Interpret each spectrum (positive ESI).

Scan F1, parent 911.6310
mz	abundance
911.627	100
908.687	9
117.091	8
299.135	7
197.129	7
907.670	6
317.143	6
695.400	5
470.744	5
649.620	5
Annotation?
Ion formula probably C45H92NaO16+. Another ion of the same compound would help confirm this. Retention time: 6.2 min.

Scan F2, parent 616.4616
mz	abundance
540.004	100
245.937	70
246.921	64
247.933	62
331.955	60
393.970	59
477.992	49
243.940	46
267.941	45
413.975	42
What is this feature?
Ion formula probably C30H66NO11+. A better scan would help confirm this. Much of the strong signal is not assigned to this ion. Retention time: 4.9 min.

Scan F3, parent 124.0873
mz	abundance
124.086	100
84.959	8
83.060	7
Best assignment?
Ion formula C6H10N3+; adduct and structure open. A better scan would help confirm this. Retention time: 6.1 min.

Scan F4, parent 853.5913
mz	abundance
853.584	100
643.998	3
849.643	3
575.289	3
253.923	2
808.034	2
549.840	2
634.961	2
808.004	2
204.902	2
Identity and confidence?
Ion formula probably C42H86NaO15+. Another ion of the same compound would help confirm this. Retention time: 6.0 min.

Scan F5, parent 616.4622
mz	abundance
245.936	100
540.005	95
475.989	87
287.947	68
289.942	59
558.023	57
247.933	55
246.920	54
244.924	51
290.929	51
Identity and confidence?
Ion formula probably C30H66NO11+. A better scan would help confirm this. Much of the strong signal is not assigned to this ion. Retention time: 4.9 min.

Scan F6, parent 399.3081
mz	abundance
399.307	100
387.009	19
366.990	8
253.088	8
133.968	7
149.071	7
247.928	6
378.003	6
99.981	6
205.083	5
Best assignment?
Ion formula C21H44NaO5+; adduct and structure open. Another ion of the same compound would help confirm this. Retention time: 6.6 min.

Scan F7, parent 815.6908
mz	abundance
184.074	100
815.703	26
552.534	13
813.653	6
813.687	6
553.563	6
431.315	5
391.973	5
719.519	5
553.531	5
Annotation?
Ion formula probably C47H94N2O6P+. The selected precursor is its M+2 isotope peak. Estimated probability 0.51. Retention time: 6.3 min.

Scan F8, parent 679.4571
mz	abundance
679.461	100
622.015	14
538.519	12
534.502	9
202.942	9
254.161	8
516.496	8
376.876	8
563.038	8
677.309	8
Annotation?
Ion formula probably C33H68NaO12+. Another ion of the same compound would help confirm this. Retention time: 5.1 min.

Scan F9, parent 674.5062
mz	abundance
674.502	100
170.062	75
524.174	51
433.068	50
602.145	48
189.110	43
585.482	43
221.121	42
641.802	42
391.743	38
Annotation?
Ion formula probably C33H72NO12+. A better scan would help confirm this. Much of the strong signal is not assigned to this ion. Retention time: 5.2 min.

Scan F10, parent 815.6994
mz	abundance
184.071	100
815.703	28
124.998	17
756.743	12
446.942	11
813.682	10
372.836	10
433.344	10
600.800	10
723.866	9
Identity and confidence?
Ion formula probably C47H96N2O6P+. Much of the strong signal is not assigned to this ion. Retention time: 6.3 min.

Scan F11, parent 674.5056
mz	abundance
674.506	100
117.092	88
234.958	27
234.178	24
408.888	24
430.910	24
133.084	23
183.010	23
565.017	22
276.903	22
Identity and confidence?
Ion formula probably C33H72NO12+. A better scan would help confirm this. Much of the strong signal is not assigned to this ion. Retention time: 5.2 min.

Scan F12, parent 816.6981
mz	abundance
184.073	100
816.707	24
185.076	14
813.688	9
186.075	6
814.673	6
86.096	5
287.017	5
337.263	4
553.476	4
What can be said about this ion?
A weak lead: SM 42:1;O2, C47H95N2O6P, [M+H]+. The selected precursor is its M+1 isotope peak. Estimated probability 0.68. Retention time: 6.9 min.

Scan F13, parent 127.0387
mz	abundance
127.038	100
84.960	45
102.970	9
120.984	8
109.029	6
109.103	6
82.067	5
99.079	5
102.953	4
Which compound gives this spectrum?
Ion formula probably C6H7O3+. Retention time: 1.7 min.

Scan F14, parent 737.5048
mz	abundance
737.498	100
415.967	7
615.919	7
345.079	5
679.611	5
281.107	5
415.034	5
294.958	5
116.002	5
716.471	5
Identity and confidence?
Ion formula C36H74NaO13+; adduct and structure open. Another ion of the same compound would help confirm this. Retention time: 5.4 min.

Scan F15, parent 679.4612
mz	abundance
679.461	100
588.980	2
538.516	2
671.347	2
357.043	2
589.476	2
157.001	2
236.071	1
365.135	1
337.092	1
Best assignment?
Ion formula probably C33H68NaO12+. Another ion of the same compound would help confirm this. Retention time: 5.2 min.

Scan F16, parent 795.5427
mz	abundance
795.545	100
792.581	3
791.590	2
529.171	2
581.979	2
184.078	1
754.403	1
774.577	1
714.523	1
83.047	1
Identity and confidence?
Ion formula probably C39H80NaO14+. Another ion of the same compound would help confirm this. Retention time: 5.7 min.

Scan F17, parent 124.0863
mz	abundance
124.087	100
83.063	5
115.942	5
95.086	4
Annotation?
Ion formula C6H10N3+; adduct and structure open. A better scan would help confirm this. Retention time: 6.7 min.

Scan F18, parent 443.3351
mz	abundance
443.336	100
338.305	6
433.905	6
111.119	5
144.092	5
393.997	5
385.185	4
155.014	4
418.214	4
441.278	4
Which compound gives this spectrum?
Ion formula probably C23H48NaO6+. Another ion of the same compound would help confirm this. Retention time: 6.6 min.

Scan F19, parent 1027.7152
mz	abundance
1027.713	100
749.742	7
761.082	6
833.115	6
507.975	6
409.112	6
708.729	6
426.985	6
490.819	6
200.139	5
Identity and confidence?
Ion formula probably C51H104NaO18+. Another ion of the same compound would help confirm this. Retention time: 6.7 min.

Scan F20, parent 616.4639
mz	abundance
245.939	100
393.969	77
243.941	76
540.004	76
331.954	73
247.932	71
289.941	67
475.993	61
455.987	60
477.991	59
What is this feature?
Ion formula probably C30H66NO11+. A better scan would help confirm this. Much of the strong signal is not assigned to this ion. Retention time: 4.9 min.

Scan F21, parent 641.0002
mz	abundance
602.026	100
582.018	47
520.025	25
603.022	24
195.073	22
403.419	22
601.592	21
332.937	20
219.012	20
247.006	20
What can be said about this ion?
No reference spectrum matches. Formula: undetermined. Retention time: 2.9 min.

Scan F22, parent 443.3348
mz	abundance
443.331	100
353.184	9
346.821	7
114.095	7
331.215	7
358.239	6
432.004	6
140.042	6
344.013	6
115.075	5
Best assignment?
Ion formula C23H48NaO6+; adduct and structure open. Another ion of the same compound would help confirm this. Retention time: 6.6 min.

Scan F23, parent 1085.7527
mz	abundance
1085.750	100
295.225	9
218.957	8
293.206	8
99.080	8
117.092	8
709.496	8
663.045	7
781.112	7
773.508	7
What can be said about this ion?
Ion formula probably C54H110NaO19+. Another ion of the same compound would help confirm this. Retention time: 6.9 min.

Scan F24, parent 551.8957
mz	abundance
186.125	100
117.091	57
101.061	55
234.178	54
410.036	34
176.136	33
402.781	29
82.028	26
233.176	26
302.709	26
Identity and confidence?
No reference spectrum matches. Formula: undetermined. By mass alone: 101.061 C5H9O2+, 82.028 C4H4NO+. Retention time: 6.9 min.

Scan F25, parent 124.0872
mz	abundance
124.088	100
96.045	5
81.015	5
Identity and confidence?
Ion formula probably C6H10N3+. A better scan would help confirm this. Retention time: 6.5 min.

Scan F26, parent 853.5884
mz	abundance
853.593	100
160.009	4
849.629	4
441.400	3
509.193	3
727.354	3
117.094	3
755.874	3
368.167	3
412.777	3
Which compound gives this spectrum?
Ion formula C42H86NaO15+; adduct and structure open. Another ion of the same compound would help confirm this. Retention time: 6.0 min.

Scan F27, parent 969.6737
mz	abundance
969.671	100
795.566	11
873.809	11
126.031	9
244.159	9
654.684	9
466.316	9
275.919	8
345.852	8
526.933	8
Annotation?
Ion formula probably C48H98NaO17+. Another ion of the same compound would help confirm this. Retention time: 6.4 min.

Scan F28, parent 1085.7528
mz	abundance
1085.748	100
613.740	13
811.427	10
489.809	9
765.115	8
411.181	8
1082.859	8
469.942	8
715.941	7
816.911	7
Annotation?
Ion formula C54H110NaO19+; adduct and structure open. Another ion of the same compound would help confirm this. Retention time: 6.9 min.

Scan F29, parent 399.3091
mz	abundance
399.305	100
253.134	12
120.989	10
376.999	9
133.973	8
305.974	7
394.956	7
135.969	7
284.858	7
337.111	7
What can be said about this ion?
Ion formula C21H44NaO5+; adduct and structure open. Another ion of the same compound would help confirm this. Retention time: 6.6 min.

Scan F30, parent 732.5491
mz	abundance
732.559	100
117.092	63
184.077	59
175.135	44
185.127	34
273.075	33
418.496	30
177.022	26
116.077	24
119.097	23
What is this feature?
Ion formula probably C40H79NO8P+. A better scan would help confirm this. Retention time: 5.5 min.

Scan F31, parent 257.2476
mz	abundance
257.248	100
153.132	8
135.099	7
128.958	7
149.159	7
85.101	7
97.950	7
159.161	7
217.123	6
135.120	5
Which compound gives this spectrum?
Likely formula C16H32O2 ([M+H]+, ion C16H33O2+). Retention time: 7.5 min.

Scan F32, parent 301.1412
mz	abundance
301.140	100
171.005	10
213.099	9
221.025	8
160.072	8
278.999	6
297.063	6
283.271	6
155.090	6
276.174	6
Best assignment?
Ion formula probably C16H22NaO4+. A better scan would help confirm this. Retention time: 6.1 min.

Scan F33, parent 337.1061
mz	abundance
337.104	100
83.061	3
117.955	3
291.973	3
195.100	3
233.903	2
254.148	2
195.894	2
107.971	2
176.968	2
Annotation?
Ion formula probably C18H18NaO5+. A better scan would help confirm this. Retention time: 7.0 min.

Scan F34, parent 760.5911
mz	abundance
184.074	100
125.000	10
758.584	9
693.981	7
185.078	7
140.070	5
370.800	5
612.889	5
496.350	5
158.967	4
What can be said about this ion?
A weak lead: PC 34:1, C42H82NO8P, [M+H]+. Estimated probability 0.55. Retention time: 6.9 min.
Peaks: 125.000 = C2H6O4P+; 140.070 = C7H10NO2+; 184.074 = C5H15NO4P+

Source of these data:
Mass spectrometer: impact
Run type: blank
Method: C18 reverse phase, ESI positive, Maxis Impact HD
Project: Malawi Legume Study
